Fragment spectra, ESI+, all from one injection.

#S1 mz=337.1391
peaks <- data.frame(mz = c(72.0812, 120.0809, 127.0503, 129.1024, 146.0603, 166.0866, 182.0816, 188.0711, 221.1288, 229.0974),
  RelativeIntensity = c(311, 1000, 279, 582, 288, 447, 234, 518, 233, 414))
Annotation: C16H21N2O6+; most likely C16H20N2O6 as [M+H]+. No structure assigned. This scan alone may not settle the call. Elutes at 69 s.
Assigned peaks: m/z 72.0812 C4H10N+ | m/z 127.0503 C5H7N2O2+ | m/z 129.1024 C6H13N2O+ | m/z 146.0603 C9H8NO+ | m/z 166.0866 C9H12NO2+ | m/z 182.0816 C9H12NO3+ | m/z 188.0711 C11H10NO2+ | m/z 221.1288 C12H17N2O2+ | m/z 229.0974 C13H13N2O2+

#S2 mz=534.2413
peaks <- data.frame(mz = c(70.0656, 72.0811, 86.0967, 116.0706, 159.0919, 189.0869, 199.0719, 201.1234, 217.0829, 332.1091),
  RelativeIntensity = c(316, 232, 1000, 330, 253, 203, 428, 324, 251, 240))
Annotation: C21H36N5O11+; most likely C21H35N5O11 as [M+H]+. No structure assigned. This scan alone may not settle the call. Elutes at 69 s.
Assigned peaks: m/z 70.0656 C4H8N+ | m/z 72.0811 C4H10N+ | m/z 86.0967 C5H12N+ | m/z 116.0706 C5H10NO2+ | m/z 159.0919 C10H11N2+ | m/z 189.0869 C7H13N2O4+ | m/z 199.0719 C8H11N2O4+ | m/z 201.1234 C9H17N2O3+ | m/z 217.0829 C8H13N2O5+ | m/z 332.1091 C12H18N3O8+

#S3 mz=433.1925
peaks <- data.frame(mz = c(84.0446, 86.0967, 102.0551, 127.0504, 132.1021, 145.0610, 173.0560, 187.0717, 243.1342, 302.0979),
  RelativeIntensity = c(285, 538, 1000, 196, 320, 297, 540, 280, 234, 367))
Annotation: C17H29N4O9+; most likely C17H28N4O9 as [M+H]+. No structure assigned. Class: Polypeptides. Elutes at 70 s.
Assigned peaks: m/z 84.0446 C4H6NO+ | m/z 86.0967 C5H12N+ | m/z 102.0551 C4H8NO2+ | m/z 127.0504 C5H7N2O2+ | m/z 132.1021 C6H14NO2+ | m/z 145.0610 C5H9N2O3+ | m/z 173.0560 C6H9N2O4+ | m/z 187.0717 C7H11N2O4+ | m/z 243.1342 C11H19N2O4+ | m/z 302.0979 C11H16N3O7+

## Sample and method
Species: Mus musculus
Instrument: Q Exactive
Sample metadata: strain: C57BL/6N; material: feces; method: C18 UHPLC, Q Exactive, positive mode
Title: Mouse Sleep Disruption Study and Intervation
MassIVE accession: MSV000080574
